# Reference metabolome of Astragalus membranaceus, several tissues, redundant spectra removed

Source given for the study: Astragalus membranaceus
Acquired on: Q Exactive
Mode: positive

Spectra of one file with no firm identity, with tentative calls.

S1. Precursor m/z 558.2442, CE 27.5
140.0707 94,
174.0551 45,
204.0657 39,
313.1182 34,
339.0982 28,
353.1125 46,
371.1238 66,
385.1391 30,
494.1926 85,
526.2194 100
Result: Ranked ion formulas (unconfirmed): C28H36N3O9+ (97% of fragment height). Mass differences fit CH4O to 526.2194. Fragments with one fitting formula: 140.0707 C7H10NO2+.

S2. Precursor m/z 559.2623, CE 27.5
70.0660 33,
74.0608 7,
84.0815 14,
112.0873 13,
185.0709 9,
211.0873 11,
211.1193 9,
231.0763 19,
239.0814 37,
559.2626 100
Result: Fragments with one fitting formula: 112.0873 C5H10N3+.

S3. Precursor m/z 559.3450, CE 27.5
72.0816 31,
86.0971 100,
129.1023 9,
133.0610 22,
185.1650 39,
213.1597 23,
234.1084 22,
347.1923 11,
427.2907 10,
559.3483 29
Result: Best ion formula, uncertain: C25H47N6O8+. (p = 0.58).
Annotated peaks: 559.3483 = C25H47N6O8+ precursor; 427.2907 = C21H39N4O5+; 347.1923 = C14H27N4O6+; 234.1084 = C8H16N3O5+; 213.1597 = C11H21N2O2+; 185.1650 = C10H21N2O+; 133.0610 = C4H9N2O3+; 129.1023 = C6H13N2O+; 86.0971 = C5H12N+; 72.0816 = C4H10N+

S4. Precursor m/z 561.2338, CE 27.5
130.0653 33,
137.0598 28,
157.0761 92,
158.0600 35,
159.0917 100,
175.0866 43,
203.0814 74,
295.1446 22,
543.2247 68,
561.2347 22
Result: C30H33N4O7+; most likely C30H32N4O7 as [M+H]+. No structure assigned. (p = 0.77).
Annotated peaks: 561.2347 = C30H33N4O7+ precursor; 543.2247 = C30H31N4O6+ (H2O lost); 295.1446 = C18H19N2O2+; 203.0814 = C11H11N2O2+; 175.0866 = C10H11N2O+; 159.0917 = C10H11N2+; 158.0600 = C10H8NO+; 157.0761 = C10H9N2+; 137.0598 = C8H9O2+; 130.0653 = C9H8N+

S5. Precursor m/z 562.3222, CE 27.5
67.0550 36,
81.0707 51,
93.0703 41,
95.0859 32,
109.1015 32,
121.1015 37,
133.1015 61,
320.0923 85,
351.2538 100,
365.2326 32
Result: Best ion formula, uncertain: C27H48NO11+. (p = 0.69).
Annotated peaks: 365.2326 = C21H33O5+; 351.2538 = C21H35O4+; 133.1015 = C10H13+; 121.1015 = C9H13+; 109.1015 = C8H13+; 95.0859 = C7H11+; 93.0703 = C7H9+; 81.0707 = C6H9+; 67.0550 = C5H7+

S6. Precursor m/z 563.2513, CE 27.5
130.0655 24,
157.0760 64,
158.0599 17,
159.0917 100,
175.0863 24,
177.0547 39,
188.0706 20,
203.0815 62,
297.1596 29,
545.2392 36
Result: C30H35N4O7+; most likely C30H34N4O7 as [M+H]+. No structure assigned. (p = 0.84).
Annotated peaks: 545.2392 = C30H33N4O6+ (H2O lost); 297.1596 = C18H21N2O2+; 203.0815 = C11H11N2O2+; 188.0706 = C11H10NO2+; 177.0547 = C10H9O3+; 175.0863 = C10H11N2O+; 159.0917 = C10H11N2+; 158.0599 = C10H8NO+; 157.0760 = C10H9N2+; 130.0655 = C9H8N+

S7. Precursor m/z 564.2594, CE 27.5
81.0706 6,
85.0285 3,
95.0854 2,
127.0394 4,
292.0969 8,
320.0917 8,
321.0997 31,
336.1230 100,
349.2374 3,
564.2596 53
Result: Ranked ion formulas (unconfirmed): C32H38NO8+ (93% of fragment height). Assuming C32H38NO8+: peaks explained: 336.1230 C20H18NO4+, 320.0917 C19H14NO4+, 292.0969 C18H14NO3+, 81.0706 C6H9+.

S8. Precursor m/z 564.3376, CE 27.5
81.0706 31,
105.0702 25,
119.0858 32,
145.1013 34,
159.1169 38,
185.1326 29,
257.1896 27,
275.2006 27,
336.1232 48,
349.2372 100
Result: C27H50NO11+; most likely C27H46O11 as [M+NH4]+. No structure assigned. (p = 0.96).
Annotated peaks: 275.2006 = C18H27O2+; 257.1896 = C18H25O+; 185.1326 = C14H17+; 159.1169 = C12H15+; 145.1013 = C11H13+; 119.0858 = C9H11+; 105.0702 = C8H9+; 81.0706 = C6H9+
